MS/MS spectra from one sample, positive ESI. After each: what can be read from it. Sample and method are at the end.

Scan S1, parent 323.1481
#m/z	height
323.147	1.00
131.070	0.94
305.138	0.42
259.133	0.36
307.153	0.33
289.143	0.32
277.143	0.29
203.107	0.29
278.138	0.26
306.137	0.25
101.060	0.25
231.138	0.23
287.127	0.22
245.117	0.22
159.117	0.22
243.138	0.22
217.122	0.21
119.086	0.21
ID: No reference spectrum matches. Formula: undetermined. By mass alone: 119.086 C9H11+. It comes off at 358 s.

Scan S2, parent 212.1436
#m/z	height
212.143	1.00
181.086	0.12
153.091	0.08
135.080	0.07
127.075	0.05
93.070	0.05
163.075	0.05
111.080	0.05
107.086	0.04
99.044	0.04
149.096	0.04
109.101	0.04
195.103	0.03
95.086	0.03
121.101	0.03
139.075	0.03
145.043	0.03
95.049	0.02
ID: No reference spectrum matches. Formula: undetermined. By mass alone: 107.086 C8H11+, 93.070 C7H9+. It comes off at 360 s.

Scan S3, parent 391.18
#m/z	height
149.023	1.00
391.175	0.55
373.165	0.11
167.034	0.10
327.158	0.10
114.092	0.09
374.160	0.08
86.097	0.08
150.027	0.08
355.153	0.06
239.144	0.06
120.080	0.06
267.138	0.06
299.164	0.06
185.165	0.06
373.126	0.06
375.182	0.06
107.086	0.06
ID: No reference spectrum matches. Formula: undetermined. By mass alone: 107.086 C8H11+, 86.097 C5H12N+. It comes off at 355 s.

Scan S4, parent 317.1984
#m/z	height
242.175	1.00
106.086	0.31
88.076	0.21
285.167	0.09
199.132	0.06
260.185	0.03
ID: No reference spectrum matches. Formula: undetermined. By mass alone: 106.086 C4H12NO2+, 88.076 C4H10NO+. It comes off at 358 s.

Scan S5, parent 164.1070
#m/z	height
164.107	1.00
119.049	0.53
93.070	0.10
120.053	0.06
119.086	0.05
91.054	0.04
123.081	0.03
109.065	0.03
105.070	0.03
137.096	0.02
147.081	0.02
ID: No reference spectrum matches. Formula: undetermined. By mass alone: 119.086 C9H11+, 105.070 C8H9+, 93.070 C7H9+, 91.054 C7H7+. It comes off at 354 s.

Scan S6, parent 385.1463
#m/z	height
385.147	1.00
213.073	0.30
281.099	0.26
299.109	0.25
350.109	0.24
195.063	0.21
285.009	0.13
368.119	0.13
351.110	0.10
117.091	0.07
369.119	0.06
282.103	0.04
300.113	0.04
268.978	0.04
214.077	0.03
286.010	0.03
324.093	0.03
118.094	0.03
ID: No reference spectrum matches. Formula: undetermined. It comes off at 374 s.

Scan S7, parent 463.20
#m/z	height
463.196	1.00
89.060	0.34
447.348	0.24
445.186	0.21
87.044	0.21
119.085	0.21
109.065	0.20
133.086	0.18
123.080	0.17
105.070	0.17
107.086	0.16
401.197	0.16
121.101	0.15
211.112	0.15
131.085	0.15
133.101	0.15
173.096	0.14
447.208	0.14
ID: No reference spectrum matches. Formula: undetermined. By mass alone: 133.101 C10H13+, 131.085 C10H11+, 121.101 C9H13+, 119.085 C9H11+, 107.086 C8H11+, 105.070 C8H9+, 89.060 C4H9O2+, 87.044 C4H7O2+. Commonly read as 89.060 (polyethylene glycol unit), though other structures fit. It comes off at 361 s.

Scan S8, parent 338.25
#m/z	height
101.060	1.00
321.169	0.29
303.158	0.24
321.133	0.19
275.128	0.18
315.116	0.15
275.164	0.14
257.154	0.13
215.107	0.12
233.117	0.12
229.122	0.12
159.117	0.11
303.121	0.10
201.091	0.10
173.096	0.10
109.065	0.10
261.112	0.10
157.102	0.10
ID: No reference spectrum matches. Formula: undetermined. By mass alone: 159.117 C12H15+, 157.102 C12H13+. It comes off at 371 s.

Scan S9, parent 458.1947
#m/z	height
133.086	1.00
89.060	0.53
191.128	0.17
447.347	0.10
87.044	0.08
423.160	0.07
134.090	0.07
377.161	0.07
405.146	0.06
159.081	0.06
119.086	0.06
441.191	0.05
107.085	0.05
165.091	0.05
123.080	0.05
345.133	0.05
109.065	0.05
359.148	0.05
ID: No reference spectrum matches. Formula: undetermined. By mass alone: 119.086 C9H11+, 89.060 C4H9O2+, 87.044 C4H7O2+. Commonly read as 89.060 (polyethylene glycol unit), though other structures fit. It comes off at 361 s.

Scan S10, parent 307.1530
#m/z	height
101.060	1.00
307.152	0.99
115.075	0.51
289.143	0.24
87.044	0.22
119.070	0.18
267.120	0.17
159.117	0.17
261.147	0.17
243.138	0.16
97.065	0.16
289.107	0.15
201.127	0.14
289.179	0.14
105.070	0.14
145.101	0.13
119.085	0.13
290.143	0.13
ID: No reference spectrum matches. Formula: undetermined. By mass alone: 159.117 C12H15+, 119.070 C5H11O3+, 105.070 C8H9+, 87.044 C4H7O2+. It comes off at 371 s.

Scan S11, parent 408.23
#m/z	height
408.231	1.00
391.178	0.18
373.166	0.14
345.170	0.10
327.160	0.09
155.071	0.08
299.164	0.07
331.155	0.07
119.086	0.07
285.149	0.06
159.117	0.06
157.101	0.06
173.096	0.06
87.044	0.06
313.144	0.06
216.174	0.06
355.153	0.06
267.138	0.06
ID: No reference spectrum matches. Formula: undetermined. By mass alone: 159.117 C12H15+, 119.086 C9H11+, 87.044 C4H7O2+. It comes off at 374 s.

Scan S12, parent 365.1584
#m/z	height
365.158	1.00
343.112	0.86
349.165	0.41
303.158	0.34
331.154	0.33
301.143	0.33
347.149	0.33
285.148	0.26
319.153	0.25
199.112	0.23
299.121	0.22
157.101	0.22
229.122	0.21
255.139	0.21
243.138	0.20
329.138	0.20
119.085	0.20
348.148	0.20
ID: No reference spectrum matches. Formula: undetermined. By mass alone: 119.085 C9H11+. It comes off at 364 s.

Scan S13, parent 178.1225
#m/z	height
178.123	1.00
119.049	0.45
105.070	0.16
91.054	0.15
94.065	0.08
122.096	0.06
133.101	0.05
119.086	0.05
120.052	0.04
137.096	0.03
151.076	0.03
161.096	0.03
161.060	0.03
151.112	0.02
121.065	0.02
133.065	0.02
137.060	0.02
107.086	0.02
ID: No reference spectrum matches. Formula: undetermined. By mass alone: 133.101 C10H13+, 122.096 C8H12N+, 119.086 C9H11+, 105.070 C8H9+, 94.065 C6H8N+, 91.054 C7H7+. Commonly read as 91.054 (benzyl or tropylium), though other structures fit. It comes off at 359 s.

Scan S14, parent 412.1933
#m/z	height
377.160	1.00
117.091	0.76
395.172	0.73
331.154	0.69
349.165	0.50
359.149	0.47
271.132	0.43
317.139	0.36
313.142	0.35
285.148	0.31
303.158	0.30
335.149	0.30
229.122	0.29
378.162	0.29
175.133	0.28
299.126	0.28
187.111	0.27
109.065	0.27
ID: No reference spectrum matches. Formula: undetermined. It comes off at 368 s.

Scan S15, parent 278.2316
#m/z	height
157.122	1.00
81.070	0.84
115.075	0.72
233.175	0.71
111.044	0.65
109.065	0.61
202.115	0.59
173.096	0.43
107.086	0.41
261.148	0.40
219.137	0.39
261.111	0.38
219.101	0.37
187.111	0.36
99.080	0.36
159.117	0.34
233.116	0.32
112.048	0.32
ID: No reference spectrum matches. Formula: undetermined. It comes off at 372 s.

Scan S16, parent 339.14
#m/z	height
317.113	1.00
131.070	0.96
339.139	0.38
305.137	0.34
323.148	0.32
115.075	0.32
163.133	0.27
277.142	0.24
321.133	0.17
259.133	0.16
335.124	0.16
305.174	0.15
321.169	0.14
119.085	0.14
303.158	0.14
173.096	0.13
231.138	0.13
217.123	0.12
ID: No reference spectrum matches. Formula: undetermined. By mass alone: 163.133 C8H19O3+. It comes off at 354 s.

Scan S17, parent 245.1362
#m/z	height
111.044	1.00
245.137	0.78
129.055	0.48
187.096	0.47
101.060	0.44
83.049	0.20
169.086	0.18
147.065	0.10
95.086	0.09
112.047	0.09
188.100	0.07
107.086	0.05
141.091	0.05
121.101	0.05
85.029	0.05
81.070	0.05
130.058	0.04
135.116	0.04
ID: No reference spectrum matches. Formula: undetermined. By mass alone: 107.086 C8H11+, 95.086 C7H11+. It comes off at 370 s.

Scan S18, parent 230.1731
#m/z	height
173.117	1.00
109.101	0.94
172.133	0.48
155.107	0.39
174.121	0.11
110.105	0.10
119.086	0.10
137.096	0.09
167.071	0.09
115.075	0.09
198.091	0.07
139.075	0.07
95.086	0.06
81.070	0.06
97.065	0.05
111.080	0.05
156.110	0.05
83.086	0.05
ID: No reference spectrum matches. Formula: undetermined. By mass alone: 109.101 C8H13+, 95.086 C7H11+, 81.070 C6H9+. It comes off at 368 s.

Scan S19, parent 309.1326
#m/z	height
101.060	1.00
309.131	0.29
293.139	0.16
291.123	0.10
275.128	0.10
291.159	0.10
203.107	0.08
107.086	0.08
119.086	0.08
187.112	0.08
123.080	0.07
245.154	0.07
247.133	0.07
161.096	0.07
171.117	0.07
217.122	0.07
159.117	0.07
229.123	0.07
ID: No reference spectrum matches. Formula: undetermined. By mass alone: 171.117 C13H15+, 159.117 C12H15+, 119.086 C9H11+, 107.086 C8H11+. It comes off at 356 s.

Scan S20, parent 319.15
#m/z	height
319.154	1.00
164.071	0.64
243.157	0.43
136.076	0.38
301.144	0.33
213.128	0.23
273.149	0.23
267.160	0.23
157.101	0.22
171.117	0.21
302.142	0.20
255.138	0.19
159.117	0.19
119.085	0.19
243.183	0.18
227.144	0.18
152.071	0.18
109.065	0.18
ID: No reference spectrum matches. Formula: undetermined. By mass alone: 159.117 C12H15+, 157.101 C12H13+. It comes off at 352 s.

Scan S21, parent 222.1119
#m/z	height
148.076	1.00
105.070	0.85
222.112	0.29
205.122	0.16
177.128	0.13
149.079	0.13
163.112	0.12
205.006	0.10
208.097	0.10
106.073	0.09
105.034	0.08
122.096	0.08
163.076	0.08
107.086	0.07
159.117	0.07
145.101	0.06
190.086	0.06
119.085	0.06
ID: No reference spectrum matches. Formula: undetermined. By mass alone: 159.117 C12H15+, 145.101 C11H13+, 122.096 C8H12N+, 119.085 C9H11+, 107.086 C8H11+, 105.070 C8H9+. It comes off at 357 s.

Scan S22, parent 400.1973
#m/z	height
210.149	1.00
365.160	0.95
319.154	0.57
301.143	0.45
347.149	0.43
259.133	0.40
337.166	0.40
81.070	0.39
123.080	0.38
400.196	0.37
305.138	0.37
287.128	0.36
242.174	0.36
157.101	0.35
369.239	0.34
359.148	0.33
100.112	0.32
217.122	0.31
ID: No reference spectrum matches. Formula: undetermined. By mass alone: 100.112 C6H14N+, 81.070 C6H9+. It comes off at 365 s.

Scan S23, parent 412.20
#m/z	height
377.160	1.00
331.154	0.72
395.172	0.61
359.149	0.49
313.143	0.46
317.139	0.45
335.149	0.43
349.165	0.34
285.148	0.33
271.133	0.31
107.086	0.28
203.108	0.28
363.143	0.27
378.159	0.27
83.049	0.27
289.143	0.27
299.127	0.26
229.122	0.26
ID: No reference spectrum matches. Formula: undetermined. By mass alone: 107.086 C8H11+. It comes off at 355 s.

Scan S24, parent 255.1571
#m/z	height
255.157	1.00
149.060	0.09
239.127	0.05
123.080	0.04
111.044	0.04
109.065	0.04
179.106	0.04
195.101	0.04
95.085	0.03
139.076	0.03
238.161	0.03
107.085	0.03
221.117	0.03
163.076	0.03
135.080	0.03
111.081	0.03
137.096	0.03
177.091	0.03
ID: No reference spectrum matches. Formula: undetermined. By mass alone: 107.085 C8H11+, 95.085 C7H11+. It comes off at 365 s.

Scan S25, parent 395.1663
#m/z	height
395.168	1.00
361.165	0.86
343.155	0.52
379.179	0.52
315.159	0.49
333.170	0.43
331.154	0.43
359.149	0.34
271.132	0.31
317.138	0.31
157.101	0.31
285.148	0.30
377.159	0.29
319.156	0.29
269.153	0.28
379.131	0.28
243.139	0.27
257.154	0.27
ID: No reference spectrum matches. Formula: undetermined. By mass alone: 157.101 C12H13+. It comes off at 371 s.

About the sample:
Source given for the study: environmental samples
Mass spectrometer: Q Exactive
Preparation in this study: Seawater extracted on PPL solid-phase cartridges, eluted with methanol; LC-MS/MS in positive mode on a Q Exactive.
This injection: material: seawater dissolved organic matter; method: positive mode; extract: PPL solid-phase extraction
Study: Marine DOM Hawaii K-Bay Survey
Tags: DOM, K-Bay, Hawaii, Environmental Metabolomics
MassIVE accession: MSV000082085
